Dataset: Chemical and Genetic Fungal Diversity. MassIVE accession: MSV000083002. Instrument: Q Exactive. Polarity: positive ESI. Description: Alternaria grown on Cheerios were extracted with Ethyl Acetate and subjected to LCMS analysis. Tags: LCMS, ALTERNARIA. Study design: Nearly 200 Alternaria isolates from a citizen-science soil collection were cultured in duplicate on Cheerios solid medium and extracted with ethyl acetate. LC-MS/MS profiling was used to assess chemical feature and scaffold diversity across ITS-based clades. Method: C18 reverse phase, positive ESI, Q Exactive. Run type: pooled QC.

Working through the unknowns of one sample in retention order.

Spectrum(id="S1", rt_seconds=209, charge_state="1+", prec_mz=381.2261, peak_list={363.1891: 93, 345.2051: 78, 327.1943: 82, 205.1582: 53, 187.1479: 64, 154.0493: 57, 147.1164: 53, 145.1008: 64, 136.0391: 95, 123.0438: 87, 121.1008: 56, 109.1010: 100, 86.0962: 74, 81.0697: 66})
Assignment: Mass differences fit 2 H2O to 345.2051, 3 H2O to 327.1943. Small ions: 154.0493 C7H8NO3+, 147.1164 C11H15+, 145.1008 C11H13+, 123.0438 C7H7O2+, 121.1008 C9H13+, 109.1010 C8H13+, 86.0962 C5H12N+, 81.0697 C6H9+. Commonly read as 86.0962 (leucine or isoleucine immonium), though other structures fit.

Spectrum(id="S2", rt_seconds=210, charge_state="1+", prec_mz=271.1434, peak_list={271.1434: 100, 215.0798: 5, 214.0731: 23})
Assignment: [M+H]+ of C16H18N2O2, probably Quinolactacin A, CCC(C)C1N=C(O)c2c1n(C)c1ccccc1c2=O. Likely class: Quinolines and derivatives. (p = 0.89).
Assigned peaks: 271.1434 precursor; 214.0731 C12H10N2O2+•
Chance of each structure for C16H18N2O2 [M+H]+: Quinolactacin A, CCC(C)C1N=C(O)c2c1n(C)c1ccccc1c2=O, p=89%; Quinolactacin E, CC(C)CC1NC(=O)c2c1n(C)c1ccccc1c2=O, p=3%; other, p=8%

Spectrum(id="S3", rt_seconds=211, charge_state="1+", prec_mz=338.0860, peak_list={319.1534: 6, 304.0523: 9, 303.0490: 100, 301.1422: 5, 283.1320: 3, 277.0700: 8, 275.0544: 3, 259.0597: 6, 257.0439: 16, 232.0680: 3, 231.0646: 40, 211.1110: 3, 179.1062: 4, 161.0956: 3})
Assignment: Tentatively alternarian acid, COc1cc(O)c(C(=O)O)c(-c2c(C)cc(C(=O)O)oc2=O)c1 or a related isomer (C15H12O8, [M+NH4]+). (p = 0.62).
Assigned peaks: 303.0490 C15H11O7+ (loss of H2O + NH3); 277.0700 C14H13O6+ (loss of CH3NO2); 259.0597 C14H11O5+ (loss of CH5NO3); 257.0439 C14H9O5+ (loss of CH7NO3); 231.0646 C13H11O4+ (loss of C2H5NO4)
Chance of each structure for C15H12O8 [M+NH4]+: alternarian acid, COc1cc(O)c(C(=O)O)c(-c2c(C)cc(C(=O)O)oc2=O)c1, p=41%; COc1cc(O)cc(-c2c(C)cc(C(=O)O)oc2=O)c1C(=O)O, p=6%; COc1cc(O)c2c(=O)oc(C(=O)O)c(C(C)=CC(=O)O)c2c1, p=5%; COc1cc(O)c(C(=O)O)c(-c2c(C)cc(=O)oc2C(=O)O)c1, p=3%; other, p=45%

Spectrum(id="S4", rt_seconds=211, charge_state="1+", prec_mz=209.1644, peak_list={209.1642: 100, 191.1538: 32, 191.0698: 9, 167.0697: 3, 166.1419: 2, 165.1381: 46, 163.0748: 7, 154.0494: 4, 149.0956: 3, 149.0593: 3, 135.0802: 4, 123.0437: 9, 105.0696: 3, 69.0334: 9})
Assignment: Tentative composition C12H21N2O+. (p = 0.81).
Assigned peaks: 209.1642 precursor; 191.1538 C12H19N2+ (loss of H2O); 165.1381 C10H17N2+ (loss of C2H4O); 149.0956 C10H13O+ (loss of C2H8N2); 135.0802 C9H11O+ (loss of C3H10N2); 105.0696 C8H9+ (loss of C4H12N2O); 69.0334 C4H5O+ (loss of C8H16N2)

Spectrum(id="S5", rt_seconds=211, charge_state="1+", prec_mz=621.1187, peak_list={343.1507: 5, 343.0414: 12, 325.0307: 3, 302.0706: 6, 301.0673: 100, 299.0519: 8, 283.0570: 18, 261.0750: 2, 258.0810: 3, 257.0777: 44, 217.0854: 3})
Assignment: Tentative composition C29H26NaO14+. This ion alone may not settle the call. (p = 0.67).
Assigned peaks: 343.0414 C15H12NaO8+; 301.0673 C14H14NaO6+; 299.0519 C14H12NaO6+; 283.0570 C14H12NaO5+; 257.0777 C13H14NaO4+

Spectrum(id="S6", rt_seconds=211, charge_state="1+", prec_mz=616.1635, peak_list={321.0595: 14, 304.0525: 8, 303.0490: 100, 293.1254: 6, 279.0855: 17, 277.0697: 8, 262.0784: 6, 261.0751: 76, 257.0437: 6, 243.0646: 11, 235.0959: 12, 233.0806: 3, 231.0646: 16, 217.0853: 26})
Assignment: Ion C29H30NO14+, likely [M+NH4]+ of C29H26O14; structure open. This scan alone may not settle the call. (p = 0.77).
Assigned peaks: 321.0595 C15H13O8+; 303.0490 C15H11O7+; 279.0855 C14H15O6+; 277.0697 C14H13O6+; 261.0751 C14H13O5+; 257.0437 C14H9O5+; 243.0646 C14H11O4+; 235.0959 C13H15O4+; 231.0646 C13H11O4+; 217.0853 C13H13O3+

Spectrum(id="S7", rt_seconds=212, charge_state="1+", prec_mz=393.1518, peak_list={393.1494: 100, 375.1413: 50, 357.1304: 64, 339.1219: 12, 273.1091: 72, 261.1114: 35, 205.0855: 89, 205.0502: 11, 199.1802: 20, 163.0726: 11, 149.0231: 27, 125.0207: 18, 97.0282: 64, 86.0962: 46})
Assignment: Formula candidates: C14H26N4O7P+ (86% of fragment height). Mass differences fit H2O to 375.1413, 2 H2O to 357.1304. Small ions: 97.0282 C5H5O2+, 86.0962 C5H12N+. Commonly read as 86.0962 (leucine or isoleucine immonium), though other structures fit.

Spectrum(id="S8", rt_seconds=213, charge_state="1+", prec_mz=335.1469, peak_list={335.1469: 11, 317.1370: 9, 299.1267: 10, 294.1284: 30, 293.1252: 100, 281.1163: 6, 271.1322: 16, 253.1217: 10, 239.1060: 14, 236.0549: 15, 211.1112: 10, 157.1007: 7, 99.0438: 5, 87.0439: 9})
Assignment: Ion formula C18H23O6+; adduct and structure open. This scan alone may not settle the call. Some main peaks are unassigned, so the spectrum may be mixed.

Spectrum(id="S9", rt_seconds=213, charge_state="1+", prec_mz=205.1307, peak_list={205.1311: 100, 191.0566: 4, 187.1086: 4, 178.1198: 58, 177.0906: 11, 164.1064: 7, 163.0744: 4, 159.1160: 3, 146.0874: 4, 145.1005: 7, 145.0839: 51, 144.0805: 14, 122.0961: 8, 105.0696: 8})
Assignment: Tentative composition C10H18N2NaO+. This scan alone may not settle the call.

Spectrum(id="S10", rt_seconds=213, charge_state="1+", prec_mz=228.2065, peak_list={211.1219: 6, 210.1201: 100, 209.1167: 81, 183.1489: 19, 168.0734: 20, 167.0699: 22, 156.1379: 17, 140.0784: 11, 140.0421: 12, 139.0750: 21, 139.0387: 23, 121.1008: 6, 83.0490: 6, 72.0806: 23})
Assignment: Ion formula C12H26N3O+; adduct and structure open. This scan alone may not settle the call. Some main peaks are unassigned, so the spectrum may be mixed.

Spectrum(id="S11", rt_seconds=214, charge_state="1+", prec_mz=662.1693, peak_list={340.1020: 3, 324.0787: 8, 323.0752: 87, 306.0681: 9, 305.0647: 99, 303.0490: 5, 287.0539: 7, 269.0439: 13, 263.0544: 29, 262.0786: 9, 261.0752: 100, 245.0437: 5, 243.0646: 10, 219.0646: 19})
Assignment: Tentative composition C30H32NO16+. This ion alone may not settle the call. (p = 0.65).
Assigned peaks: 323.0752 C15H15O8+; 305.0647 C15H13O7+; 303.0490 C15H11O7+; 287.0539 C15H11O6+; 269.0439 C15H9O5+; 263.0544 C13H11O6+; 261.0752 C14H13O5+; 245.0437 C13H9O5+; 243.0646 C14H11O4+; 219.0646 C12H11O4+

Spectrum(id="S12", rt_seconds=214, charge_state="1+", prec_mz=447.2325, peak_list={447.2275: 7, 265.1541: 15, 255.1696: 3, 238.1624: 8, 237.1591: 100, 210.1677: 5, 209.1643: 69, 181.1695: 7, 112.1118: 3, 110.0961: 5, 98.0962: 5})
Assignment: Formula candidates: C20H35N2O9+ (85% of fragment height). Under C20H35N2O9+: fragment formulas: 265.1541 C14H21N2O3+, 237.1591 C13H21N2O2+, 209.1643 C12H21N2O+, 181.1695 C11H21N2+, 110.0961 C7H12N+, 98.0962 C6H12N+.

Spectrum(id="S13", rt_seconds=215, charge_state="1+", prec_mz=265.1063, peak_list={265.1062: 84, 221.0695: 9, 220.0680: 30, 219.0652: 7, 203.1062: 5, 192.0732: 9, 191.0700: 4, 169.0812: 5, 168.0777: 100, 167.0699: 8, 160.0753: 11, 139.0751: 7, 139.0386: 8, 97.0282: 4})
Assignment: Ion C14H17O5+, likely [M+H]+ of C14H16O5; structure open. (p = 0.89).
Assigned peaks: 265.1062 precursor; 219.0652 C12H11O4+ (loss of C2H6O); 203.1062 C13H15O2+ (loss of CH2O3); 168.0777 C9H12O3+•; 167.0699 C9H11O3+ (loss of C5H6O2); 139.0751 C8H11O2+ (loss of C6H6O3); 139.0386 C7H7O3+ (loss of C7H10O2); 97.0282 C5H5O2+ (loss of C9H12O3)
Chance of each structure for C14H16O5 [M+H]+: COc1cc(C(C)C2OC(=O)C=C2C)oc(=O)c1C, p=49%; other, p=51%

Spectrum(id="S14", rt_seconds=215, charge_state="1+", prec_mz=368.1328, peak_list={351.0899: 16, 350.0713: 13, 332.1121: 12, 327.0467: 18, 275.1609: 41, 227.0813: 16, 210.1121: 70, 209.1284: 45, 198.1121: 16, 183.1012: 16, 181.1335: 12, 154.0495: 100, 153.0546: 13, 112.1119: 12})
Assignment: Tentative composition C17H22NO8+. (p = 0.59).
Assigned peaks: 332.1121 C17H18NO6+ (loss of 2 H2O); 210.1121 C11H16NO3+ (loss of C6H6O5); 198.1121 C10H16NO3+ (loss of C7H6O5); 183.1012 C10H15O3+ (loss of C7H7NO5); 154.0495 C7H8NO3+; 153.0546 C8H9O3+; 112.1119 C7H14N+

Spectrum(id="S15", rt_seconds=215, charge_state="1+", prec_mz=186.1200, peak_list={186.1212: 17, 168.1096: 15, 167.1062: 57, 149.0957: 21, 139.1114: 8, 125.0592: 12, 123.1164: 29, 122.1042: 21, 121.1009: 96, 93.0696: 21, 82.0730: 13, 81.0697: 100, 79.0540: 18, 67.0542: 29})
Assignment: Ion C10H17O3+, likely [M+H]+ of C10H16O3; structure open. The selected precursor is its M+1 isotope peak. (p = 0.88)

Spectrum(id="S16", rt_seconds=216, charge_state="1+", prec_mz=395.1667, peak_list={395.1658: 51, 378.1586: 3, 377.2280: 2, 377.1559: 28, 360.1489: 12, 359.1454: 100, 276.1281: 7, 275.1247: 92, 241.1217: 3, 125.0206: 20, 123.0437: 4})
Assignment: Ion C18H28NaO8+, likely [M+Na]+ of C18H28O8; structure open. (p = 0.82).
Assigned peaks: 395.1658 precursor; 377.1559 C18H26NaO7+ (loss of H2O); 275.1247 C14H20NaO4+ (loss of C4H8O4); 125.0206 C4H6NaO3+

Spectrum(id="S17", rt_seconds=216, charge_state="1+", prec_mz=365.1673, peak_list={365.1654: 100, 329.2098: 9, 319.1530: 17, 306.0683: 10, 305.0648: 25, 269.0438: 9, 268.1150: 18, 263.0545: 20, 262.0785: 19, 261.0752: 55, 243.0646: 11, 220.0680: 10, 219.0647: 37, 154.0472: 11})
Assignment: Tentative composition C16H26N2NaO6+. This scan alone may not settle the call.

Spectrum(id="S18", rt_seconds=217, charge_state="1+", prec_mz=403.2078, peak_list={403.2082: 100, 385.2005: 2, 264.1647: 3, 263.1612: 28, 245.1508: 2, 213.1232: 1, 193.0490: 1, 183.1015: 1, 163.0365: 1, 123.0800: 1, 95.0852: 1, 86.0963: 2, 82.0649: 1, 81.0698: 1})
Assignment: Ion C21H32NaO6+, likely [M+Na]+ of C21H32O6; structure open. (p = 0.82).
Assigned peaks: 403.2082 precursor; 263.1612 C14H24NaO3+ (loss of C7H8O3); 245.1508 C14H22NaO2+ (loss of C7H10O4); 123.0800 C8H11O+
Chance of each structure for C21H32O6 [M+Na]+: Tricycloalterfurene C, CC(=CC1CC2(C)OC3=C(CC2O1)C(=O)CCC3O)CCC(O)C(C)(C)O, p=13%; Tricycloalterfurene D, CC(=CC1CC2(C)OC3=C(CC2O1)C(=O)C(O)CC3)CCC(O)C(C)(C)O, p=13%; CC1CC(=O)C2=C(O1)OC1(C)CCC3(O)C(C)(C)C(O)CC(O)C3(C)C1C2, p=6%; other, p=68%

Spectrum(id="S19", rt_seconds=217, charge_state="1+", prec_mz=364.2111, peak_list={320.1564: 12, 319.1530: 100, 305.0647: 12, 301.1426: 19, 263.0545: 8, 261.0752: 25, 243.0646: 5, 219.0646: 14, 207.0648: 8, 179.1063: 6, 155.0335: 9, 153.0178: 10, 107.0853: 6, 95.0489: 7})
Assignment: Ion C20H30NO5+, likely [M+NH4]+ of C20H26O5; structure open. (p = 0.80).
Assigned peaks: 319.1530 C18H23O5+ (loss of C2H7N); 301.1426 C18H21O4+ (loss of C2H9NO); 219.0646 C12H11O4+ (loss of C8H19NO); 207.0648 C11H11O4+ (loss of C9H19NO); 179.1063 C11H15O2+ (loss of C9H15NO3); 155.0335 C7H7O4+; 153.0178 C7H5O4+; 107.0853 C8H11+; 95.0489 C6H7O+

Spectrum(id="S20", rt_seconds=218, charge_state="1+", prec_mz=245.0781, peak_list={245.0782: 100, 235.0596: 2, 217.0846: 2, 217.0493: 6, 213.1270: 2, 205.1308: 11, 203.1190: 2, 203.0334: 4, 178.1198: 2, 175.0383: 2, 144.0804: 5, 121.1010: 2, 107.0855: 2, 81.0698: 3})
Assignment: Small ions: 121.1010 C9H13+, 107.0855 C8H11+, 81.0698 C6H9+.

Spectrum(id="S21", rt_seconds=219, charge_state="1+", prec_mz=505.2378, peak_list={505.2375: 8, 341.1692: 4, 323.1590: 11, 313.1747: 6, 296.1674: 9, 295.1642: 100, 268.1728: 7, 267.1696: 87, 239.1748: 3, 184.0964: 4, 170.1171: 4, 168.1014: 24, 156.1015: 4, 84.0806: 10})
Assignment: Formula candidates: C23H41N2O6S2+ (98% of fragment height). Small ions: 84.0806 C5H10N+.

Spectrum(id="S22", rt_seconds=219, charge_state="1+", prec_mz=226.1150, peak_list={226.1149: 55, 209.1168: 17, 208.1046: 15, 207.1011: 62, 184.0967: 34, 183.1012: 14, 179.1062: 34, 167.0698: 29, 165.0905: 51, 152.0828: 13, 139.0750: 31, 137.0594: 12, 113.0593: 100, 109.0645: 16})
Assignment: Ion C12H17O4+, likely [M+H]+ of C12H16O4; structure open. The selected precursor is its M+1 isotope peak. (p = 0.90)

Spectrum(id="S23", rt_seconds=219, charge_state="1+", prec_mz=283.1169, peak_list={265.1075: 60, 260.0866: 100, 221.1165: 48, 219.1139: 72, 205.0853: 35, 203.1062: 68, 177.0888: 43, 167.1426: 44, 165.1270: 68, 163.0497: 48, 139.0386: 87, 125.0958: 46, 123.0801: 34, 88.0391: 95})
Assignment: Ion C14H19O6+, likely [M+H]+ of C14H18O6; structure open. This scan alone may not settle the call. (p = 0.88).
Assigned peaks: 265.1075 C14H17O5+ (loss of H2O); 221.1165 C13H17O3+ (loss of CH2O3); 205.0853 C12H13O3+ (loss of C2H6O3); 203.1062 C13H15O2+ (loss of CH4O4); 167.1426 C11H19O+ (loss of C3O5); 165.1270 C11H17O+ (loss of C3H2O5); 139.0386 C7H7O3+ (loss of C7H12O3); 125.0958 C8H13O+ (loss of C6H6O5); 123.0801 C8H11O+ (loss of C6H8O5)

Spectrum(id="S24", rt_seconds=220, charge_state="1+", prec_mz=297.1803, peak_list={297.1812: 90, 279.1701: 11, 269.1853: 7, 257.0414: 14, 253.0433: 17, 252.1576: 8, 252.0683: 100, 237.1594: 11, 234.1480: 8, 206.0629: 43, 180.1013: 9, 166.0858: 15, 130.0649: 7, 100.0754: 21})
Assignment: Mass differences fit H2O to 279.1701, C2H4O2 to 237.1594. Small ions: 100.0754 C5H10NO+.

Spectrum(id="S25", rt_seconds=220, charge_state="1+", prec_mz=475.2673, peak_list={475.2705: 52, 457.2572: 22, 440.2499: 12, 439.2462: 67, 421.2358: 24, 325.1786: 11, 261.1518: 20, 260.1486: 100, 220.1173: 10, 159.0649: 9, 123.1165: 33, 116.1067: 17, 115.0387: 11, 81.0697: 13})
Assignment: Tentative composition C27H39O7+. (p = 0.89).
Assigned peaks: 475.2705 precursor; 457.2572 C27H37O6+ (loss of H2O); 439.2462 C27H35O5+ (loss of 2 H2O); 421.2358 C27H33O4+ (loss of 3 H2O); 325.1786 C21H25O3+ (loss of C6H14O4); 159.0649 C7H11O4+; 123.1165 C9H15+; 115.0387 C5H7O3+; 81.0697 C6H9+

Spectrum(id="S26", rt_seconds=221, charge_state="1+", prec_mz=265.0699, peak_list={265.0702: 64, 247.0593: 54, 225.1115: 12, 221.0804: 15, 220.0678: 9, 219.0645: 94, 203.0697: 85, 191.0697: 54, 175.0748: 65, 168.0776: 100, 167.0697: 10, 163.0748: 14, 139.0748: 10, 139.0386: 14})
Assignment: Ion C13H13O6+, likely [M+H]+ of C13H12O6; structure open. (p = 0.81).
Assigned peaks: 265.0702 precursor; 247.0593 C13H11O5+ (loss of H2O); 221.0804 C12H13O4+ (loss of CO2); 219.0645 C12H11O4+ (loss of CH2O2); 203.0697 C12H11O3+ (loss of CH2O3); 191.0697 C11H11O3+ (loss of C2H2O3); 175.0748 C11H11O2+ (loss of C2H2O4); 167.0697 C9H11O3+ (loss of C4H2O3); 163.0748 C10H11O2+ (loss of C3H2O4); 139.0386 C7H7O3+ (loss of C6H6O3)

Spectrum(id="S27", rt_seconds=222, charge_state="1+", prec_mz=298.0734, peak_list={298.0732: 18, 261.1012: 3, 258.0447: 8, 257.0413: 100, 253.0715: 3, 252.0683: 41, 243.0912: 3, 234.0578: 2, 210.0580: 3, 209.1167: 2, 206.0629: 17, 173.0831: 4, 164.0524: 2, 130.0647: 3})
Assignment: Tentative composition C13H16NO5S+. Some main peaks are unassigned, so the spectrum may be mixed.

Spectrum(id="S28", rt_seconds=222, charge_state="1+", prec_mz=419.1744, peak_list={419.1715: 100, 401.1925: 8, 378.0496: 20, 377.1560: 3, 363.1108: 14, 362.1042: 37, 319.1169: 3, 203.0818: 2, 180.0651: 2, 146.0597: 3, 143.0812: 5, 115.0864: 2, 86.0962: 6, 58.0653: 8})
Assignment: Small ions: 143.0812 C6H11N2O2+, 115.0864 C5H11N2O+, 86.0962 C5H12N+, 58.0653 C3H8N+. Commonly read as 86.0962 (leucine or isoleucine immonium), though other structures fit.

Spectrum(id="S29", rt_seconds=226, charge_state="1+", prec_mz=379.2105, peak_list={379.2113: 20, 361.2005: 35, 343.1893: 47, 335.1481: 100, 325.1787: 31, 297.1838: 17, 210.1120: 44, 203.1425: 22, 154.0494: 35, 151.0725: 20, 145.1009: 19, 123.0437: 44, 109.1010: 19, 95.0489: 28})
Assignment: Ion C21H31O6+, likely [M+H]+ of C21H30O6; structure open. (p = 0.85).
Assigned peaks: 379.2113 precursor; 361.2005 C21H29O5+ (loss of H2O); 343.1893 C21H27O4+ (loss of 2 H2O); 335.1481 C18H23O6+ (loss of C3H8); 325.1787 C21H25O3+ (loss of 3 H2O); 297.1838 C20H25O2+ (loss of CH6O4); 203.1425 C14H19O+ (loss of C7H12O5); 145.1009 C11H13+; 123.0437 C7H7O2+; 109.1010 C8H13+; 95.0489 C6H7O+
